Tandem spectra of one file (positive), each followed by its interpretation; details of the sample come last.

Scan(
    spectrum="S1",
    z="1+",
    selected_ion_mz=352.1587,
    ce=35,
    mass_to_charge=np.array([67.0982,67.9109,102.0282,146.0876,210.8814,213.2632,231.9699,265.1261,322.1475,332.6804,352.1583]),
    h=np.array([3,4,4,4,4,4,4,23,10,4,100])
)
Neutral losses: CH2O to 322.1475. Ranked ion formulas (unconfirmed): C14H26NO9+ (33% of fragment height). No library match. RT = 10.2 min

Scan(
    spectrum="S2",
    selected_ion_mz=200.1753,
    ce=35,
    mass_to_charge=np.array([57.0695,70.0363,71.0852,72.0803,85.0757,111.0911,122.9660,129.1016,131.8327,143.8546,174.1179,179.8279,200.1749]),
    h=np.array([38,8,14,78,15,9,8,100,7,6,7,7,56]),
    ann=["C4H9+","","C5H11+","C4H10N+","C4H9N2+","C6H11N2+","","C6H13N2O+","","","","","C10H22N3O+ (precursor)"]
)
Ion C10H22N3O+, likely [M+H]+ of C10H21N3O; structure open. The spectrum may be mixed. RT = 10.1 min

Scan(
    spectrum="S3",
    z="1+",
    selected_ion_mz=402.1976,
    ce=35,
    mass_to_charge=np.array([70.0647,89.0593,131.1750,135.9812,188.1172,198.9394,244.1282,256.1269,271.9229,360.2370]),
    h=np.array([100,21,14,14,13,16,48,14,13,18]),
    ann=["C4H8N+","C4H9O2+","","","C11H14N3+","","C10H18N3O4+","","",""]
)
Ion C16H28N5O7+, likely [M+H]+ of C16H27N5O7; structure open. Class: Polypeptides. This scan alone may not settle the call. RT = 10.1 min

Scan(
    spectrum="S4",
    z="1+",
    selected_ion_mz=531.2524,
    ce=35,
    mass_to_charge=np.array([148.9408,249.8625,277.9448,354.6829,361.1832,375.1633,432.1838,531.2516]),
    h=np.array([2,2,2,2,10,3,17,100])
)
No confident formula. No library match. RT = 10.1 min

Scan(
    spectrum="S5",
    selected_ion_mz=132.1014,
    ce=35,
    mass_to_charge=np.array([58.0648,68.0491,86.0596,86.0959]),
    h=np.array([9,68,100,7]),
    ann=["C3H8N+","C4H6N+","C4H8NO+","C5H12N+"]
)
[M+H]+ of C6H13NO2; a weak lead is Leucine, CC(C)CC(N)C(=O)O or something close to it. Class: Carboxylic acids and derivatives. The spectrum may be mixed. RT = 10.1 min.
Possible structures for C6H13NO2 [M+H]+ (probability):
Leucine, CC(C)CC(N)C(=O)O: 0.57
Isoleucine, CCC(C)C(N)C(=O)O: 0.04
not listed: 0.39

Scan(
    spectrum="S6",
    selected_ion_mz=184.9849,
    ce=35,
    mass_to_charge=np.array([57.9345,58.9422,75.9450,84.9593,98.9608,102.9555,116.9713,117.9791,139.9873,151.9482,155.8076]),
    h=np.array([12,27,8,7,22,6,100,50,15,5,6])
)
Likely inorganic or metal-containing ion. RT = 10.1 min

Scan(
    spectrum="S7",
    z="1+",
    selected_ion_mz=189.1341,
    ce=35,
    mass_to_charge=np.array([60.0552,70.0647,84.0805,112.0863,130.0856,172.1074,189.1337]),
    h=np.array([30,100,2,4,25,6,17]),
    ann=["","C4H8N+","","","C6H12NO2+","C7H14N3O2+","C7H17N4O2+ (precursor)"]
)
[M+H]+ of C7H16N4O2; probably Arginine methyl ester, COC(=O)C(N)CCCN=C(N)N or a near isomer. Class: Carboxylic acids and derivatives. RT = 10.2 min

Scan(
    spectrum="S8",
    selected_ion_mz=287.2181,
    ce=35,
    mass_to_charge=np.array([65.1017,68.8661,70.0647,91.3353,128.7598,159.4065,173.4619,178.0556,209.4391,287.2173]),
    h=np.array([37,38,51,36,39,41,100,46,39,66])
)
Composition C12H27N6O2+; not identified further. This scan alone may not settle the call. Some main peaks are unassigned, so the spectrum may be mixed. RT = 10.0 min

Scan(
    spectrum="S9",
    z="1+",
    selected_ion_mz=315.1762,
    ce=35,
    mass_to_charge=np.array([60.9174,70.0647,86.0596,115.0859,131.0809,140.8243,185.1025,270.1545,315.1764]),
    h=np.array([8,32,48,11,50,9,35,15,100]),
    ann=["","C4H8N+","C4H8NO+","C5H11N2O+","C5H11N2O2+","","C7H13N4O2+","C11H20N5O3+","C12H23N6O4+ (precursor)"]
)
Ion C12H23N6O4+, likely [M+H]+ of C12H22N6O4; structure open. Class: Carboxylic acids and derivatives. RT = 10.0 min.
Possible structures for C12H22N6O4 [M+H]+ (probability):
N=C(N)NCCCC(NC=O)C(=O)N1CC(O)CC1C(N)=O (in silico): 0.20
not listed: 0.80

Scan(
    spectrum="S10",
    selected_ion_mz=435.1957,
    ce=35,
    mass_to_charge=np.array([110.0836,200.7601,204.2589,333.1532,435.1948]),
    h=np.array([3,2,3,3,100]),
    ann=["","","","C16H21N4O4+","C17H28N6NaO6+ (precursor)"]
)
Ion C17H28N6NaO6+, likely [M+Na]+ of C17H28N6O6; structure open. Another ion of the same compound would help confirm this. RT = 10.0 min

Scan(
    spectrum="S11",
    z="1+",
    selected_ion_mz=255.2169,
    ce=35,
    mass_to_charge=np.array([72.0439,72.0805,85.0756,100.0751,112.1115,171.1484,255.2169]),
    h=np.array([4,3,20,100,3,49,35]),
    ann=["C3H6NO+","","C4H9N2+","C5H10NO+","","C9H19N2O+","C13H27N4O+ (precursor)"]
)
Tentative composition C13H27N4O+. RT = 10.1 min

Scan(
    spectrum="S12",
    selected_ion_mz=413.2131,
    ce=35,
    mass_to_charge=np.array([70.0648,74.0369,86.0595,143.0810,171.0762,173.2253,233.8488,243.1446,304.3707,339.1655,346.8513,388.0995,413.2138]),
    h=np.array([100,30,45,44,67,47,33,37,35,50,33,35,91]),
    ann=["C4H8N+","","C4H8NO+","C6H11N2O2+","C7H11N2O3+","","","C10H19N4O3+","","C15H23N4O5+","","","C17H29N6O6+ (precursor)"]
)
Ion C17H29N6O6+, likely [M+H]+ of C17H28N6O6; structure open. This scan alone may not settle the call. RT = 10.0 min

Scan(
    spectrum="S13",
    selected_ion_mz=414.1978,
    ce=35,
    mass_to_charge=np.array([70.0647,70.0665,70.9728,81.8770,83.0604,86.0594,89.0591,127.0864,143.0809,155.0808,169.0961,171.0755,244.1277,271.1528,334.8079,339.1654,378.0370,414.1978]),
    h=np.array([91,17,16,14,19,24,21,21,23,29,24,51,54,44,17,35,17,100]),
    ann=["C4H8N+","","","","C4H7N2+","C4H8NO+","C4H9O2+","C6H11N2O+","C6H11N2O2+","C7H11N2O2+","C8H13N2O2+","C7H11N2O3+","C10H18N3O4+","C14H23O5+","","C15H23N4O5+","","C17H28N5O7+ (precursor)"]
)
Ion C17H28N5O7+, likely [M+H]+ of C17H27N5O7; structure open. Class: Polypeptides. This scan alone may not settle the call. RT = 10.2 min.
Possible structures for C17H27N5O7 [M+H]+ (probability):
CC(NC(=O)C1CCCN1C(=O)CNC(=O)C1CC(O)CN1)C(=O)NCC(=O)O (in silico): 0.15
not listed: 0.85

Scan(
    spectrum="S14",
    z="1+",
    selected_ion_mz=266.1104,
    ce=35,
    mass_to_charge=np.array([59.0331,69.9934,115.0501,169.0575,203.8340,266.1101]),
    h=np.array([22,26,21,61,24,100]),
    ann=["","","C4H7N2O2+","C5H10N2NaO3+","","C10H17N3NaO4+ (precursor)"]
)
Tentative composition C10H17N3NaO4+. This scan alone may not settle the call. RT = 10.2 min.
Possible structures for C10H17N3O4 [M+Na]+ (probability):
alanylglycyl-proline, CC(N)C(=O)NCC(=O)N1CCCC1C(=O)O: 0.17
Gly-Pro-Ala, CC(NC(=O)C1CCCN1C(=O)CN)C(=O)O: 0.04
not listed: 0.79

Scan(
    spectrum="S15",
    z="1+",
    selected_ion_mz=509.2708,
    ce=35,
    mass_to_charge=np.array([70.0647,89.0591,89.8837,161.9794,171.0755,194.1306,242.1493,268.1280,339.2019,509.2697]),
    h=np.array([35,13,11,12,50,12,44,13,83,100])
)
No confident formula. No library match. RT = 10.0 min

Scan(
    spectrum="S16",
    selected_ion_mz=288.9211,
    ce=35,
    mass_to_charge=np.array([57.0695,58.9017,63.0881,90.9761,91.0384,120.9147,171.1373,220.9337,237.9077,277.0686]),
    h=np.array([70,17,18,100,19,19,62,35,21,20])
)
No confident formula. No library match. RT = 10.1 min

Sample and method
Organism or sample type: Homo sapiens
Mass spectrometer: Obitrap ID-X Tribrid
Time: 2-10 days (fresh, pre-placement)
Material: tibial bone
Decomposition stage: Fresh
Clinical group: deceased body donor
Method: HILIC, positive ESI, metabolomics
Title: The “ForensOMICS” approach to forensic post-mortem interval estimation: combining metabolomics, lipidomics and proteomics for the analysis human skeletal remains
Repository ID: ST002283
